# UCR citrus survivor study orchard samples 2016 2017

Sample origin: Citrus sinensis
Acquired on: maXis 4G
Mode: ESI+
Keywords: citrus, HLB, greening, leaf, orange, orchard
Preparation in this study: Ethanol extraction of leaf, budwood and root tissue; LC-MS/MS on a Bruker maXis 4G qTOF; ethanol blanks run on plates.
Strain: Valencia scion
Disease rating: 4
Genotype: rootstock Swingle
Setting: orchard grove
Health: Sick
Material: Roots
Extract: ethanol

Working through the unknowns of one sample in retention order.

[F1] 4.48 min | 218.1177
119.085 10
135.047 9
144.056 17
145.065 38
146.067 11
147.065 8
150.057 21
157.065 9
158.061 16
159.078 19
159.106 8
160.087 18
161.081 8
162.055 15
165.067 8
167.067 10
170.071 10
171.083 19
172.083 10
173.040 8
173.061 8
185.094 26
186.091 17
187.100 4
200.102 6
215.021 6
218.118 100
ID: Ion formula C13H16NO2+; adduct and structure open.

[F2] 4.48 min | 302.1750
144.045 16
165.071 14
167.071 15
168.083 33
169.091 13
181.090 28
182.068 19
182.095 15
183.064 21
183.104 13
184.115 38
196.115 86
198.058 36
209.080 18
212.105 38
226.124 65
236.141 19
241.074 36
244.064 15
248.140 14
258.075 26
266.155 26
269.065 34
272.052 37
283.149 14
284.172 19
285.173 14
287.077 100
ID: Ion formula C18H24NO3+; adduct and structure open. A better scan would help confirm this. Much of the strong signal is not assigned to this ion.

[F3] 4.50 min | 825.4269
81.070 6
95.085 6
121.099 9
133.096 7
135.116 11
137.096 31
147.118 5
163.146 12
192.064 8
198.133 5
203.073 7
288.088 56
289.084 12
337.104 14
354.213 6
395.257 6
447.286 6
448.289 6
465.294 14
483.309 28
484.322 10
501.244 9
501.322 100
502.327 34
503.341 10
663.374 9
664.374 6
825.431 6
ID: Ion formula probably C42H65O16+.

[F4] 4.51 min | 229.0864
119.037 1
128.063 1
129.070 2 C10H9+
131.048 1
142.075 2
147.041 3
148.052 1
159.044 5 C10H7O2+
160.053 1
163.939 2
168.093 1
169.103 2
172.050 1
173.061 2 C11H9O2+
173.095 1 C12H13O+
175.039 17 C10H7O3+
179.082 1
181.071 2
183.068 2
185.059 2
187.041 4
189.016 1
197.097 5
201.055 2 C12H9O3+
201.091 1 C13H13O2+
213.056 3
214.063 3 C13H10O3+•
229.086 100 C14H13O3+ (precursor)
ID: Ion formula C14H13O3+; adduct and structure open. Likely class: Coumarins and derivatives.
Structure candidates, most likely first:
Marmesin, CC(C)(O)C1Cc2cc3ccc(=O)oc3cc2O1 as [M+H-H2O]+, p=0.25
2-prop-1-en-2-yl-2,3-dihydrofuro[2,3-g]chromen-6-one, C=C(C)C1Cc2cc3oc(=O)ccc3cc2O1 as [M+H]+, p=0.10
CC1(C)Oc2ccc3ccc(=O)oc3c2CC1O as [M+H-H2O]+, p=0.09
other, p=0.56

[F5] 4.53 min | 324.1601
95.050 2
105.034 100 C7H5O+
106.036 6
132.082 3
160.075 3
189.093 2
202.121 15
203.122 3
306.148 4
324.160 20 C20H22NO3+ (precursor)
ID: Ion formula C20H22NO3+; adduct and structure open. A better scan would help confirm this.

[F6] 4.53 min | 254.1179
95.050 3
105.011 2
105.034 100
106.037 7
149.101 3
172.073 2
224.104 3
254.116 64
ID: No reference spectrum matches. Ranked ion formulas (unconfirmed): C16H16NO2+ (score 0.88, explains 35%). The first would be C16H15NO2 as [M+H]+.

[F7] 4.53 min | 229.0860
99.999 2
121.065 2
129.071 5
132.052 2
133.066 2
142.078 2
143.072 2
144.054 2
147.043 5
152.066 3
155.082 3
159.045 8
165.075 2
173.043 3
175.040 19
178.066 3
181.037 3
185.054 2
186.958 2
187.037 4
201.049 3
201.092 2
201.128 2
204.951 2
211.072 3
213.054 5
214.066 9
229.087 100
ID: Ion formula C14H13O3+; adduct and structure open.

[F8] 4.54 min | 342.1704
105.034 100 C7H5O+
106.035 8
132.079 2
157.103 2
159.078 2
160.078 9
173.093 2
189.093 3
202.126 19
203.127 5
306.147 8
312.108 2
324.160 83 C20H22NO3+
325.162 13
326.166 2
340.102 10
ID: Ion formula probably C20H24NO4+. Another ion of the same compound would help confirm this.

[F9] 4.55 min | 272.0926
121.029 1
121.072 1
128.052 1
148.040 1 C8H6NO2+
181.055 2
183.072 1
196.042 2
199.065 1
200.068 1
201.078 2 C12H11NO2+•
203.925 1
209.844 1
214.050 4 C12H8NO3+
215.058 1
224.116 1
226.087 1 C14H12NO2+
228.045 1
228.071 2
229.074 15 C13H11NO3+•
230.053 1
230.077 2
255.750 1
256.136 5
257.069 8 C14H11NO4+•
257.209 1
257.261 1
270.160 1
272.092 100 C15H14NO4+ (precursor)
ID: Ion C15H14NO4+, likely [M+H]+ of C15H13NO4; structure open. A better scan would help confirm this.

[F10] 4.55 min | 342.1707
77.039 5 C6H5+
95.050 4
105.033 100 C7H5O+
106.036 7
160.078 6
185.097 2
189.092 3
202.121 23
224.104 3
306.147 5
312.104 2
324.162 50
325.166 8
340.101 6
ID: Ion formula probably C20H24NO4+. Another ion of the same compound would help confirm this.

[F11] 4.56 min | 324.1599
77.040 4
105.033 100 C7H5O+
106.040 8
131.073 2
160.079 4
185.096 3
189.090 4
202.123 18 C13H16NO+
306.151 9
324.159 26 C20H22NO3+ (precursor)
ID: Ion C20H22NO3+, likely [M+H]+ of C20H21NO3; structure open. A better scan would help confirm this.

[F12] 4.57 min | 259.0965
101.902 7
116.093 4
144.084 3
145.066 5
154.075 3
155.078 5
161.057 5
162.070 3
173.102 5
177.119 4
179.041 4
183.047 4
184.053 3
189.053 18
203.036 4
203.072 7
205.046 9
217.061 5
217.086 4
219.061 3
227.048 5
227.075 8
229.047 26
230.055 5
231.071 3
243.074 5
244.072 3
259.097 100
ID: Ion formula probably C15H15O4+.

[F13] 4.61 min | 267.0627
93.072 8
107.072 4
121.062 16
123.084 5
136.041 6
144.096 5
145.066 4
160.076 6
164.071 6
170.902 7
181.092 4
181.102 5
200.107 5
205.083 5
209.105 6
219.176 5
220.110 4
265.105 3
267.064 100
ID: Ion formula probably C14H12NaO4+. Another ion of the same compound would help confirm this.

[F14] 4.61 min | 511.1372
245.082 5
246.083 4
267.063 100 C14H12NaO4+
268.066 13
282.064 3
285.074 33 C14H14NaO5+
286.077 6
308.088 3
395.097 3
ID: Ion formula probably C28H24NaO8+.

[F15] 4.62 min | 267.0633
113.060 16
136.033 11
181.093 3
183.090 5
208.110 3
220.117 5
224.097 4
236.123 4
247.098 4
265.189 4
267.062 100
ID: Ion formula probably C14H12NaO4+. Another ion of the same compound would help confirm this.

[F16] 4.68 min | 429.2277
95.049 10 C6H7O+
131.086 10 C10H11+
145.064 17
159.079 34
171.081 8 C12H11O+
185.095 15
197.097 11 C14H13O+
209.098 9
235.115 8
249.129 17 C18H17O+
263.144 32 C19H19O+
275.143 9
279.179 9
281.188 8
295.206 21 C21H27O+
305.190 40 C22H25O+
306.193 8
313.218 8 C21H29O2+
323.203 31
333.184 15
341.206 9
351.195 13 C23H27O3+
369.202 11
375.196 11 C25H27O3+
393.206 28 C25H29O4+
411.216 83 C25H31O5+
412.221 18
429.227 100 C25H33O6+ (precursor)
ID: Ion C25H33O6+, likely [M+H]+ of C25H32O6; structure open.

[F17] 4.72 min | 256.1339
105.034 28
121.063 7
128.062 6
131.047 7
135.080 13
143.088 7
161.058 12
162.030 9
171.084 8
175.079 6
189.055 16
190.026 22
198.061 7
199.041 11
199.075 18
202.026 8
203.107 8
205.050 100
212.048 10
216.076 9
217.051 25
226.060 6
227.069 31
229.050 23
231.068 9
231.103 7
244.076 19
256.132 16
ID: Ion formula probably C16H18NO2+. Much of the strong signal is not assigned to this ion.

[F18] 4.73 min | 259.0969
128.061 2 C10H8+•
143.086 3 C11H11+
161.059 2 C10H9O2+
162.031 2 C9H6O3+•
171.082 3
181.066 1
189.054 3
190.025 4
199.076 6 C13H11O2+
201.057 3
202.026 3 C11H6O4+•
202.064 1
205.049 21 C11H9O4+
206.052 3
212.045 4
216.077 1
217.050 6 C12H9O4+
217.083 2
219.066 1 C12H11O4+
226.060 1
227.069 8
228.074 1
229.050 5 C13H9O4+
230.058 2
231.066 2 C13H11O4+
231.101 1 C14H15O3+
244.073 2 C14H12O4+•
259.097 100 C15H15O4+ (precursor)
ID: Ion C15H15O4+, likely [M+H]+ of C15H14O4; structure open.
Structure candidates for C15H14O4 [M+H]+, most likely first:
Xanthoxyletin, COc1c2c(cc3oc(=O)ccc13)OC(C)(C)C=C2, p=0.24
5-Methoxyseselin, COc1cc2c(c3oc(=O)ccc13)C=CC(C)(C)O2, p=0.07
other, p=0.69

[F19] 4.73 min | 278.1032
113.058 13
114.064 8
120.051 7
121.028 18 C7H5O2+
122.029 9
122.107 6
133.025 6
134.033 4
141.077 5
148.040 5 C8H6NO2+
149.051 8
149.129 6
160.109 5
166.050 100 C8H8NO3+
167.053 6
174.084 5
196.048 7
229.052 5
233.085 8
275.072 5
276.235 5
278.101 30 C14H16NO5+ (precursor)
ID: Ion formula probably C14H16NO5+. A better scan would help confirm this.
